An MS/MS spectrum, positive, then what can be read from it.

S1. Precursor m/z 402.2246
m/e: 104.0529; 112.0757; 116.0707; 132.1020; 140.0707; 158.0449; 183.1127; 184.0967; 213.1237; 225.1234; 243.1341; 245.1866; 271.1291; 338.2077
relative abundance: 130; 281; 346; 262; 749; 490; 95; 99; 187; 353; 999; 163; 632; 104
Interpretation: Precursor loses CH2O2 + H2O to 338.2077. Low-mass fragments fit 158.0449 C6H8NO4+, 140.0707 C7H10NO2+, 132.1020 C6H14NO2+, 116.0707 C5H10NO2+, 112.0757 C6H10NO+. Retention 3.3 min.

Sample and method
Organism: Chryseobacterium sp. YR485
Acquired on: Q Exactive
Sample metadata: medium: R2A; strain: Chryseobacterium sp. YR485; material: culture supernatant; extract: methanol-water (1:1); method: C18 reverse phase, positive mode, Q Exactive
Study: Populus trees 153 microbial isolates
Tags: Populus tree, Plant-microbiome
Accession: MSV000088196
